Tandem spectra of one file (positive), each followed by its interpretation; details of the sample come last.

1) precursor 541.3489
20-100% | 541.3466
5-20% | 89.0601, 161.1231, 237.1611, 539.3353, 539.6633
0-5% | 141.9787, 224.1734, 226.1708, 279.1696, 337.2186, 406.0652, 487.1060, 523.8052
Small ions: 89.0601 C4H9O2+. Often a marker: 89.0601 (polyethylene glycol unit); isomers are possible. Retention 4.5 min.

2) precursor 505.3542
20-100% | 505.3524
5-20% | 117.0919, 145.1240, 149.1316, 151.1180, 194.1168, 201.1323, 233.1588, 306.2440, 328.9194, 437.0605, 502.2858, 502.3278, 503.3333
Ion formula probably C28H50NaO6+. This scan alone may not settle the call. Retention 4.5 min.

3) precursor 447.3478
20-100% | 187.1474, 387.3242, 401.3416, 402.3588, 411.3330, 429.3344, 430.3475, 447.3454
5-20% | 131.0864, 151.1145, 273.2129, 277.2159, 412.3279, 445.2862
Ion formula C28H47O4+; adduct and structure open. Retention 4.5 min.

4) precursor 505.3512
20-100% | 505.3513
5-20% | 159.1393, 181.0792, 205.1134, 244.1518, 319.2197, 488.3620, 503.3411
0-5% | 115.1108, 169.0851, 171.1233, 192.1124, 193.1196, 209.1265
Ion formula probably C28H50NaO6+. This scan alone may not settle the call. Retention 4.5 min.

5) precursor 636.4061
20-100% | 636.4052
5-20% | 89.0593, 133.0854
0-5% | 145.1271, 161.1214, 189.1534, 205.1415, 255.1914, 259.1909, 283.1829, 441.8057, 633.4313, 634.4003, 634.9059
Small ions: 89.0593 C4H9O2+. Often a marker: 89.0593 (polyethylene glycol unit); isomers are possible. Retention 4.5 min.

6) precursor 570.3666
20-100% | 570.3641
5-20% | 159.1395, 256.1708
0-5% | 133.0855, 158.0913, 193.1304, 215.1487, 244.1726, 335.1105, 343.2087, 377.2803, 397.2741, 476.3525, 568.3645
Small ions: 159.1395 C9H19O2+. Retention 4.6 min.

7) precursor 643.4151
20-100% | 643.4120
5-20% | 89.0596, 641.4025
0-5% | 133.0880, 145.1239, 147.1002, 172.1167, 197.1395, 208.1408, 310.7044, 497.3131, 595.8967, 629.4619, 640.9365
Small ions: 145.1239 C8H17O2+, 89.0596 C4H9O2+. Often a marker: 89.0596 (polyethylene glycol unit); isomers are possible. Retention 4.7 min.

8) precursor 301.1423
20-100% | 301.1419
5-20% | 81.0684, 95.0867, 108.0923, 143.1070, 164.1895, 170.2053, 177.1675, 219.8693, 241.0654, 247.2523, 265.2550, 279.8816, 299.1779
Ion formula probably C16H22NaO4+. This scan alone may not settle the call. Retention 4.7 min.

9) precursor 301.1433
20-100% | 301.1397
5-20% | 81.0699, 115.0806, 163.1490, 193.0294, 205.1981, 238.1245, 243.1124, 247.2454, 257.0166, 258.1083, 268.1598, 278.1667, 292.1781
Ion formula probably C16H22NaO4+. This scan alone may not settle the call. Retention 4.7 min.

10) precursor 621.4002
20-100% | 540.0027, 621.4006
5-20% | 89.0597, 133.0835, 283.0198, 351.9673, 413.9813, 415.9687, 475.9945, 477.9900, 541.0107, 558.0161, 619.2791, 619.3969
Ion formula probably C35H57O9+. Another ion of the same compound would help confirm this. Retention 4.7 min.

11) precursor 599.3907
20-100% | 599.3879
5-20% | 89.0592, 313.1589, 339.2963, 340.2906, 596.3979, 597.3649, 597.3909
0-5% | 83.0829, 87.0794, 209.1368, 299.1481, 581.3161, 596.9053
Small ions: 89.0592 C4H9O2+. Often a marker: 89.0592 (polyethylene glycol unit); isomers are possible. Retention 4.8 min.

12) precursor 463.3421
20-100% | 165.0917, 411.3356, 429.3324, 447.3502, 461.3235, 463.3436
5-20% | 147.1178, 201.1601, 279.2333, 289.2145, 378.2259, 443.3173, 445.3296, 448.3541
Ion formula probably C28H47O5+. This scan alone may not settle the call. Retention 4.8 min.

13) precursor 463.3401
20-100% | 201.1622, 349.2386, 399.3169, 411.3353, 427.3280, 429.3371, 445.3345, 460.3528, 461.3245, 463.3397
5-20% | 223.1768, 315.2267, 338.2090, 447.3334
Ion formula probably C28H47O5+. This scan alone may not settle the call. Retention 4.8 min.

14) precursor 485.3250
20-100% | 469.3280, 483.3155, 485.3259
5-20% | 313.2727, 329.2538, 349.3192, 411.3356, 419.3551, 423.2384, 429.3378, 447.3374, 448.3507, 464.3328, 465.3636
Ion formula probably C28H46NaO5+. Another ion of the same compound would help confirm this. Retention 4.8 min.

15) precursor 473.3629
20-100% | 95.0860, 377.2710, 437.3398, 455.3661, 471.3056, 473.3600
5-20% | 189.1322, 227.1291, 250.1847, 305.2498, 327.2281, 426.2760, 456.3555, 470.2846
Ion formula probably C30H49O4+. Retention 4.8 min.

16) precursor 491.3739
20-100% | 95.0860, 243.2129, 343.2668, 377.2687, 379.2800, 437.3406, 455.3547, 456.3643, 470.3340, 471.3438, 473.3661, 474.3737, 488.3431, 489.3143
Ion formula probably C30H51O5+. Retention 4.8 min.

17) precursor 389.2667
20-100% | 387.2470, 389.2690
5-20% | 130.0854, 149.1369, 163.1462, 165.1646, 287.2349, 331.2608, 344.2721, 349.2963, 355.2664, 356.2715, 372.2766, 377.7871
Ion formula probably C22H38NaO4+. Another ion of the same compound would help confirm this. Retention 4.8 min.

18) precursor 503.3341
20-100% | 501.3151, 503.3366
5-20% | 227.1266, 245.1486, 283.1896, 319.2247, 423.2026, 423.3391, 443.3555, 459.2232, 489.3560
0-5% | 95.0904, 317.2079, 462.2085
Tentative formulas, best first: C25H47N2O8+ 0.14. Retention 4.9 min.

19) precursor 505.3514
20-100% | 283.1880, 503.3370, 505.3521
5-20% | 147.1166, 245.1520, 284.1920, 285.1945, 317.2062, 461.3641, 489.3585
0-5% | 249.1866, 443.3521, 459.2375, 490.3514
Ion formula probably C28H50NaO6+. This scan alone may not settle the call. Retention 4.9 min.

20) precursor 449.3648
20-100% | 387.3244 [C26H43O2+ (C2H6O2 lost)], 389.3430 [C26H45O2+ (C2H4O2 lost)], 403.3571 [C27H47O2+ (CH2O2 lost)], 405.3707 [C27H49O2+ (CO2 lost)], 411.3328, 413.3413 [C28H45O2+ (2 H2O lost)], 414.3446, 429.3417, 431.3542 [C28H47O3+ (H2O lost)], 432.3526
5-20% | 277.2167 [C18H29O2+ (C10H20O2 lost)], 289.2182 [C19H29O2+ (C9H20O2 lost)], 390.3436, 447.3279
Ion formula probably C28H49O4+. Estimated probability 0.83. Retention 4.9 min.
Structure candidates for C28H48O4 [M+H]+, most likely first: ergost-7-ene-3beta, 5alpha, 6beta, 9alpha-tetrol, CC(C)C(C)CCC(C)C1CCC2C3=CC(O)C4(O)CC(O)CCC4(C)C3(O)CCC21C 0.08; CC(C)C(C)CCC(C)C1CCC2C3C(CCC12C)C1(C)CCC(O)CC1(O)C3C(=O)O 0.05; not listed 0.87

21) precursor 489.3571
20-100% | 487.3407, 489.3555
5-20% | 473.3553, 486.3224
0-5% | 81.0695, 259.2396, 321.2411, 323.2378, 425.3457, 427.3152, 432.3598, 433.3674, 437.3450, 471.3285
Ion formula probably C30H49O5+. This scan alone may not settle the call. Retention 4.9 min.

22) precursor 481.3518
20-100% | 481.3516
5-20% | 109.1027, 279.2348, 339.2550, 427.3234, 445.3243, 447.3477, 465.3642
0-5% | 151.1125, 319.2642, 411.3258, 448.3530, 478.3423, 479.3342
Precursor loses 3 H2O to 427.3234. Small ions: 109.1027 C8H13+. Retention 4.9 min.

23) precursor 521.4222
20-100% | 279.2290 [C18H31O2+], 347.2931 [C23H39O2+ (C9H18O3 lost)], 521.4205 [C32H57O5+ (precursor)]
5-20% | 97.1050, 119.0862 [C9H11+], 139.1148, 192.7761, 207.1740 [C14H23O+], 333.2238, 337.1667, 501.3948, 503.4251, 519.3206, 519.4009
Ion formula probably C32H57O5+. This scan alone may not settle the call. Estimated probability 0.80. Retention 4.9 min.
Structure candidates for C32H56O5 [M+H]+, most likely first: CCCCCCCCOC(=O)CCC(C)C1CCC2C3C(O)CC4CC(O)CCC4(C)C3CC(O)C12C 0.11; not listed 0.89

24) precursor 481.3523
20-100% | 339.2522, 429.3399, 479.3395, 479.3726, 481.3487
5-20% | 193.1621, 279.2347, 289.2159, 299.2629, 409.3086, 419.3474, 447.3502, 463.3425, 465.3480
Precursor loses H2O to 463.3425. Retention 5.0 min.

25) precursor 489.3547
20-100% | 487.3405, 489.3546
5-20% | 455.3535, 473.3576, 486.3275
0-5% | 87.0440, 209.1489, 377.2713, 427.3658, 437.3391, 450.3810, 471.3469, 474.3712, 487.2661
Ion formula C30H49O5+; adduct and structure open. This scan alone may not settle the call. Retention 5.0 min.

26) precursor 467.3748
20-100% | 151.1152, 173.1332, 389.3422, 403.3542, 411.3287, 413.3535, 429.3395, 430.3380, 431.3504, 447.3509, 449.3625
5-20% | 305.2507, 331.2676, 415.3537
Ion formula probably C28H51O5+. Retention 5.0 min.

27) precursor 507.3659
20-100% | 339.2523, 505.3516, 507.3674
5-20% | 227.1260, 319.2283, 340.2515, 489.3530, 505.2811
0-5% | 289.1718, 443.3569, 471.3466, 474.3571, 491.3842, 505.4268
Ion formula probably C28H52NaO6+. This scan alone may not settle the call. Retention 5.0 min.

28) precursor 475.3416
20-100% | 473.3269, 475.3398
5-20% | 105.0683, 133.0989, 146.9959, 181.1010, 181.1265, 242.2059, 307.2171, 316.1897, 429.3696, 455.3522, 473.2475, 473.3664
Ion formula probably C29H47O5+. This scan alone may not settle the call. Retention 5.0 min.

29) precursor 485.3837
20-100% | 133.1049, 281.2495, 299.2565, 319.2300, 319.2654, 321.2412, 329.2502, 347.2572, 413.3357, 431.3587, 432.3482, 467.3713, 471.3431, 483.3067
Precursor loses H2O to 467.3713. Retention 5.0 min.

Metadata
Source: Homo sapiens
Instrument: maXis
Preparation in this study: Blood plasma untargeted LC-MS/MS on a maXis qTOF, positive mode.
Method: LC-MS/MS positive mode maXis
Time: 000 min after dosing
Clinical group: before antibiotics
Treatment: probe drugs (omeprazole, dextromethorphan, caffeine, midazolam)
Material: blood plasma
Study: INN - Drug Metabolism Blood
Tags: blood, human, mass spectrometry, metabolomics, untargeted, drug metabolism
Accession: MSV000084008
